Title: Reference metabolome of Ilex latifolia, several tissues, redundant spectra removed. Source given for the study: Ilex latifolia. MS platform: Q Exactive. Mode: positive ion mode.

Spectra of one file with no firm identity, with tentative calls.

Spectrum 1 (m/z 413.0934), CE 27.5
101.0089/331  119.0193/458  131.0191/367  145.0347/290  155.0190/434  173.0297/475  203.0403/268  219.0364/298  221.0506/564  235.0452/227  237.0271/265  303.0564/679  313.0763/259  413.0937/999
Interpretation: No confident formula. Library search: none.

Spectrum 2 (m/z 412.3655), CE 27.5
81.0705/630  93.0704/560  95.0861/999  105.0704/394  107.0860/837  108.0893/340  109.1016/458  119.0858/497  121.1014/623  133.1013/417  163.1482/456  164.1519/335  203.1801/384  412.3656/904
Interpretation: Low-mass fragments fit 163.1482 C12H19+, 133.1013 C10H13+, 121.1014 C9H13+, 119.0858 C9H11+, 109.1016 C8H13+, 107.0860 C8H11+, 105.0704 C8H9+, 95.0861 C7H11+, 93.0704 C7H9+. No confident formula. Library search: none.

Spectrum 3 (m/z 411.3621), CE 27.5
67.0551/196(C5H7+)  69.0707/161(C5H9+)  81.0706/629(C6H9+)  93.0703/169(C7H9+)  95.0861/999(C7H11+)  107.0859/213(C8H11+)  109.1015/324(C8H13+)  119.0858/163(C9H11+)  121.1015/208(C9H13+)  123.1171/204(C9H15+)  133.1012/128(C10H13+)  135.1170/168(C10H15+)  137.1326/557(C10H17+)  411.3683/206
Interpretation: Likely formula C29H46O ([M+H]+, ion C29H47O+).

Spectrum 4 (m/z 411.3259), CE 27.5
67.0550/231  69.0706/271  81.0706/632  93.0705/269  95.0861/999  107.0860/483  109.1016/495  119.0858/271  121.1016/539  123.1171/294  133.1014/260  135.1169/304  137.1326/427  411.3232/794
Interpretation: Low-mass fragments fit 137.1326 C10H17+, 135.1169 C10H15+, 133.1014 C10H13+, 123.1171 C9H15+, 121.1016 C9H13+, 119.0858 C9H11+, 109.1016 C8H13+, 107.0860 C8H11+, 95.0861 C7H11+, 93.0705 C7H9+. No confident formula. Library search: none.

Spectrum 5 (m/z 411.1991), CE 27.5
56.9656/10  67.0549/8(C5H7+)  69.0342/15(C4H5O+)  81.0706/8(C6H9+)  85.0288/18(C4H5O2+)  98.9759/26  203.0525/36(C6H12NaO6+)  219.0170/11  231.1363/16(C13H20NaO2+)  233.1024/9(C10H17O6+)  236.0625/13  353.1572/80(C16H26NaO7+ loss of C3H6O)  393.1277/9  411.1990/999(precursor)
Interpretation: Tentative composition C19H32NaO8+.

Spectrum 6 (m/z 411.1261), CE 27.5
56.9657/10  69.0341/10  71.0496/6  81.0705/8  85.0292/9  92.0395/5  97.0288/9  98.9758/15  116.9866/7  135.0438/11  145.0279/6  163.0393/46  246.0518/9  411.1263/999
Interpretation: Low-mass fragments fit 97.0288 C5H5O2+, 71.0496 C4H7O+, 69.0341 C4H5O+. No confident formula. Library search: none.

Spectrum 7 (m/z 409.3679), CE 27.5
67.0551/193(C5H7+)  69.0708/303(C5H9+)  81.0706/440(C6H9+)  95.0861/647(C7H11+)  107.0860/235(C8H11+)  109.1016/297(C8H13+)  119.0857/232(C9H11+)  123.1168/186(C9H15+)  125.0600/999(C7H9O2+)  137.1326/214(C10H17+)  159.1170/220(C12H15+)  171.1167/198(C13H15+)  323.2727/251  324.2808/198
Interpretation: Tentative composition C26H49O3+.

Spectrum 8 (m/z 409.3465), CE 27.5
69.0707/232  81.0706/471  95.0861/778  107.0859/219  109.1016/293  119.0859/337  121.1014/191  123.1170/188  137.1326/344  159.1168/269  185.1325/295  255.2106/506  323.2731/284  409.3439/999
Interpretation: Low-mass fragments fit 159.1168 C12H15+, 137.1326 C10H17+, 123.1170 C9H15+, 121.1014 C9H13+, 119.0859 C9H11+, 109.1016 C8H13+, 107.0859 C8H11+, 95.0861 C7H11+. No confident formula. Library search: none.

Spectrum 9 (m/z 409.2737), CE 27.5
67.0551/436(C5H7+)  81.0706/670(C6H9+)  93.0704/754(C7H9+)  95.0497/420(C6H7O+)  95.0861/846(C7H11+)  105.0703/999(C8H9+)  107.0859/632(C8H11+)  109.1015/576(C8H13+)  119.0858/970(C9H11+)  121.1015/480(C9H13+)  145.1013/700(C11H13+)  147.1169/421(C11H15+)  187.1482/443(C14H19+)  221.1536/562(C14H21O2+)
Interpretation: Likely formula C27H36O3 ([M+H]+, ion C27H37O3+).
Chance of each structure for C27H36O3 [M+H]+: Apo-10'-violaxanthal, CC(C=CC=O)=CC=CC=C(C)C=CC=C(C)C=CC12OC1(C)CC(O)CC2(C)C: 0.22; CC(C=CC=O)=CC=CC=C(C)C=CC=C(C)C1C=C2C(C)(C)CC(O)CC2(C)O1 (in silico): 0.05; CC(=O)CCCC(C)(C)C(=O)C=CC(C)=CC=CC(C)=CC=CC=C(C)C=CC=O: 0.03; not listed: 0.70

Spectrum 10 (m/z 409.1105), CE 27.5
69.0341/8(C4H5O+)  85.0290/13(C4H5O2+)  89.0602/10(C4H9O2+)  93.0704/6(C7H9+)  97.0288/12(C5H5O2+)  98.9756/7  127.0393/7(C6H7O3+)  156.0810/7  185.0420/109(C6H10NaO5+)  217.0878/7  246.0500/18(C11H11NaO5+•)  247.0582/60(C11H12NaO5+)  369.1111/7  409.1105/999(precursor)
Interpretation: Likely formula C17H22O10 ([M+Na]+, ion C17H22NaO10+).

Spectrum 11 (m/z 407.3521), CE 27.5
57.0707/106(C4H9+)  67.0550/296(C5H7+)  69.0707/103(C5H9+)  71.0863/89(C5H11+)  81.0705/121(C6H9+)  83.0862/84(C6H11+)  95.0499/123(C6H7O+)  95.0860/156(C7H11+)  109.1019/128(C8H13+)  123.0444/147(C7H7O2+)  125.0600/102(C7H9O2+)  141.0547/999(C7H9O3+)  389.3421/115(C26H45O2+ loss of H2O)  407.3531/456(precursor)
Interpretation: Likely formula C26H46O3 ([M+H]+, ion C26H47O3+).
Chance of each structure for C26H46O3 [M+H]+: 2-heptadecyl-4-hydroxy-2,3,4,6,7,8-hexahydrochromen-5-one, CCCCCCCCCCCCCCCCCC1CC(O)C2=C(CCCC2=O)O1: 0.11; CC(C)CCCC(C)CCCC(C)CCCC1(C)CCC2=C(CCC(O)C2=O)O1 (in silico): 0.07; 3-henicos-1-enyloxane-2,6-dione, CCCCCCCCCCCCCCCCCCCC=CC1CCC(=O)OC1=O: 0.03; not listed: 0.79

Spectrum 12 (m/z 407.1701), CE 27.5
91.0548/261(C7H7+)  103.0547/268(C8H7+)  105.0704/231(C8H9+)  107.0496/721(C7H7O+)  137.0597/450(C8H9O2+)  153.0544/215(C8H9O3+)  161.0598/229(C10H9O2+)  163.0754/867(C10H11O2+)  165.0550/332(C9H9O3+)  181.0496/999(C9H9O4+)  181.0857/395(C10H13O3+)  208.0731/498(C11H12O4+•)  225.0757/423(C11H13O5+)  226.0835/333(C11H14O5+•)
Interpretation: [M+H]+ of C21H26O8; a weak lead is COc1cc(CCCO)ccc1OC(CO)C(=O)c1cc(OC)c(O)c(OC)c1 or something close to it.
Chance of each structure for C21H26O8 [M+H]+: COc1cc(CCCO)ccc1OC(CO)C(=O)c1cc(OC)c(O)c(OC)c1: 0.38; not listed: 0.62

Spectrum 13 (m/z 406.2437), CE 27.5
70.0446/188  71.0498/151(C4H7O+)  85.0291/311(C4H5O2+)  91.0549/999(C7H7+)  93.0704/164(C7H9+)  98.9759/144  121.1015/208(C9H13+)  123.1172/377(C9H15+)  149.0966/135(C10H13O+)  151.1118/162(C10H15O+)  167.0706/435(C9H11O3+)  167.1067/500(C10H15O2+)  227.1637/413(C13H23O3+)  327.0751/153
Interpretation: Tentative composition C19H36NO8+.

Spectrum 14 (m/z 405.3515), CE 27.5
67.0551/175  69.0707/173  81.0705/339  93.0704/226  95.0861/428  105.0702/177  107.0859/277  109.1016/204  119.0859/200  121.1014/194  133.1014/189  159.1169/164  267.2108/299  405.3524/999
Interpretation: Low-mass fragments fit 159.1169 C12H15+, 133.1014 C10H13+, 121.1014 C9H13+, 119.0859 C9H11+, 109.1016 C8H13+, 107.0859 C8H11+, 105.0702 C8H9+, 95.0861 C7H11+, 93.0704 C7H9+. No confident formula. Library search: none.

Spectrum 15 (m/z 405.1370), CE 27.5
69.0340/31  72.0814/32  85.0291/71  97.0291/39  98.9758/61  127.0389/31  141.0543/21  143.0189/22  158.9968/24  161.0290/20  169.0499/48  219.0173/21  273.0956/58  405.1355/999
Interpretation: Mass differences fit C5H8O4 to 273.0956. Low-mass fragments fit 169.0499 C8H9O4+, 127.0389 C6H7O3+, 72.0814 C4H10N+, 69.0340 C4H5O+. No confident formula. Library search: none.

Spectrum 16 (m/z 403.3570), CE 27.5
55.0551/155(C4H7+)  57.0707/117(C4H9+)  67.0550/181(C5H7+)  69.0706/267(C5H9+)  83.0861/180(C6H11+)  93.0704/482(C7H9+)  95.0860/316(C7H11+)  111.0807/234(C7H11O+)  139.0754/309(C8H11O2+)  153.0911/217(C9H13O2+)  181.1222/106(C11H17O2+)  195.1379/140(C12H19O2+)  207.1377/204(C13H19O2+)  403.3569/999(precursor)
Interpretation: Tentative composition C27H47O2+.

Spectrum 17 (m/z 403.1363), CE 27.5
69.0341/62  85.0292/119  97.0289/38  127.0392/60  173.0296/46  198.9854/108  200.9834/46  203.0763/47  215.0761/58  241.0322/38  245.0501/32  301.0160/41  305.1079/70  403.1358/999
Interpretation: Low-mass fragments fit 127.0392 C6H7O3+, 97.0289 C5H5O2+, 69.0341 C4H5O+. No confident formula. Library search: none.

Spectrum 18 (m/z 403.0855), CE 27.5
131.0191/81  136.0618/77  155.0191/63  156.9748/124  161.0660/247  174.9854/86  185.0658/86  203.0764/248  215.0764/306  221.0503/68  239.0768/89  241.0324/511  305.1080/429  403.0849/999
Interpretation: Mass differences fit H3PO4 to 305.1080, C6H10O5 to 241.0324. Low-mass fragments fit 136.0618 C5H6N5+. Commonly read as 136.0618 (protonated adenine), though other structures fit. No confident formula. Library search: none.

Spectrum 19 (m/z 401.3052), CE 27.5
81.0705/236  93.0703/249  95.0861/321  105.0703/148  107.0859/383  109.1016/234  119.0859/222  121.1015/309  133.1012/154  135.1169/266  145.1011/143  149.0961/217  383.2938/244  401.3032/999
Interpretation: Low-mass fragments fit 149.0961 C10H13O+, 145.1011 C11H13+, 135.1169 C10H15+, 133.1012 C10H13+, 121.1015 C9H13+, 119.0859 C9H11+, 109.1016 C8H13+, 107.0859 C8H11+, 105.0703 C8H9+, 95.0861 C7H11+, 93.0703 C7H9+. No confident formula. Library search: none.

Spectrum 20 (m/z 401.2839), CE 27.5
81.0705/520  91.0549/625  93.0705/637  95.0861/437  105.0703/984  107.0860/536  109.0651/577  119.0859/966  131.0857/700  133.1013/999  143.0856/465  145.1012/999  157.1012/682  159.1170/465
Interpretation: Formula candidates: C29H37O+, score 0.90; C21H41N2O3S+, score 0.09. Assuming C29H37O+: assigned ions: 159.1170 C12H15+, 157.1012 C12H13+, 145.1012 C11H13+, 143.0856 C11H11+, 133.1013 C10H13+, 131.0857 C10H11+, 119.0859 C9H11+, 109.0651 C7H9O+, 107.0860 C8H11+, 105.0703 C8H9+, 95.0861 C7H11+, 93.0705 C7H9+, 91.0549 C7H7+, 81.0705 C6H9+. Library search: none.

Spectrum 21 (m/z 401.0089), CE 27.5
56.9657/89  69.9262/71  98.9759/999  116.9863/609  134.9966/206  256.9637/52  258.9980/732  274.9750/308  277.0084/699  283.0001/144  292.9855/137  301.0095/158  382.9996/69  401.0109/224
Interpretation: Likely calcium adduct ion: CaC13H15NO9S+.

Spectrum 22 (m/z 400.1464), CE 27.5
69.0343/38  85.0290/37  97.0288/30  107.0495/43(C7H7O+)  136.0618/999(C5H6N5+)  163.0390/35  268.1038/87  400.1467/36(precursor)
Interpretation: [M+H]+ of C15H21N5O8; a weak lead is Nc1ncnc2c1ncn2C1OC(COC2OC(CO)C(O)C2O)C(O)C1O or something close to it.
Chance of each structure for C15H21N5O8 [M+H]+: Nc1ncnc2c1ncn2C1OC(COC2OC(CO)C(O)C2O)C(O)C1O: 0.34; Nc1ncnc2c1ncn2C1OC(CO)C(OC2OC(CO)C(O)C2O)C1O: 0.18; Nc1ncnc2c1ncn2C1OC(CO)C(O)C1OC1OC(CO)C(O)C1O: 0.11; Nc1ncnc2c1ncn2C1OC(COC2OCC(O)C(O)C2O)C(O)C1O: 0.04; OCC1OC(Nc2ncnc3c2ncn3C2OC(CO)C(O)C2O)C(O)C1O: 0.04; not listed: 0.29

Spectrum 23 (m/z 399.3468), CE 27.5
55.0551/262(C4H7+)  67.0551/790(C5H7+)  69.0706/338(C5H9+)  79.0550/273(C6H7+)  81.0706/985(C6H9+)  93.0705/351(C7H9+)  95.0861/999(C7H11+)  107.0860/347(C8H11+)  109.1016/422(C8H13+)  121.1013/286(C9H13+)  123.1172/243(C9H15+)  135.1171/245(C10H15+)  261.2222/299  279.2318/823
Interpretation: Likely formula C24H46O4 ([M+H]+, ion C24H47O4+).
Chance of each structure for C24H46O4 [M+H]+: Dilauroyl peroxide, CCCCCCCCCCCC(=O)OOC(=O)CCCCCCCCCCC: 0.07; CCCCCCCCCCCCCCCCC(C)(O)CC1(C)OC(=O)CC1O: 0.04; not listed: 0.89

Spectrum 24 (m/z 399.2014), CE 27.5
69.0342/125(C4H5O+)  81.0705/136(C6H9+)  85.0290/234(C4H5O2+)  95.0860/71(C7H11+)  97.0290/80(C5H5O2+)  97.0654/73(C6H9O+)  107.0860/75(C8H11+)  109.1016/93(C8H13+)  207.1380/183(C13H19O2+)  237.1485/999(C14H21O3+)  301.0345/78  313.0344/197  355.0812/161  399.2004/610(precursor)
Interpretation: Likely formula C20H30O8 ([M+H]+, ion C20H31O8+).

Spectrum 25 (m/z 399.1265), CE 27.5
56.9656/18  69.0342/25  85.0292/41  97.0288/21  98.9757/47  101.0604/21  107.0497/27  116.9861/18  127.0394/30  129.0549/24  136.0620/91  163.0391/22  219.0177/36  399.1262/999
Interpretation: Low-mass fragments fit 136.0620 C5H6N5+, 129.0549 C6H9O3+, 127.0394 C6H7O3+, 107.0497 C7H7O+, 97.0288 C5H5O2+. Commonly read as 136.0620 (protonated adenine), though other structures fit. No confident formula. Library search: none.

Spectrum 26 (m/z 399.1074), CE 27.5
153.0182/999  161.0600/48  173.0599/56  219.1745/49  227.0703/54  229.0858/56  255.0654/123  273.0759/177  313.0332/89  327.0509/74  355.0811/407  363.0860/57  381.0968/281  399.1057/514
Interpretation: Mass differences fit H2O to 381.0968. Low-mass fragments fit 153.0182 C7H5O4+. Formula candidates: C13H23N2O10S+, score 0.13. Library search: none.

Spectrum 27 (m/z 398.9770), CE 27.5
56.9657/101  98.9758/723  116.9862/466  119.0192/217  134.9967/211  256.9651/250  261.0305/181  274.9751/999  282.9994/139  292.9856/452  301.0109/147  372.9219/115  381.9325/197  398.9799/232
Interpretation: Likely inorganic or metal-containing ion.

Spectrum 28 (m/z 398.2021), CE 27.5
57.0344/178(C3H5O+)  61.0293/118(C2H5O2+)  69.0343/377(C4H5O+)  69.0707/305(C5H9+)  73.0292/705(C3H5O2+)  85.0291/999(C4H5O2+)  97.0289/622(C5H5O2+)  115.0393/291(C5H7O3+)  127.0391/295(C6H7O3+)  133.0496/439(C5H9O4+)  145.0495/564(C6H9O4+)  163.0603/300(C6H11O5+)  259.0821/212  295.1018/147
Interpretation: [M+NH4]+ of C16H28O10; a weak lead is C=C(C)CCOC1OC(COC2OCC(O)C(O)C2O)C(O)C(O)C1O or something close to it.

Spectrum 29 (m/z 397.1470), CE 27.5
69.0706/20(C5H9+)  85.0291/26(C4H5O2+)  91.0548/13(C7H7+)  98.9758/22  100.1124/13  110.9758/12  185.0420/27(C6H10NaO5+)  205.0477/47(C9H10NaO4+)  219.0171/12  234.0862/49(C11H15NaO4+•)  235.0940/86(C11H16NaO4+)  237.0284/19  271.0599/25  397.1472/999(precursor)
Interpretation: Likely formula C17H26O9 ([M+Na]+, ion C17H26NaO9+).
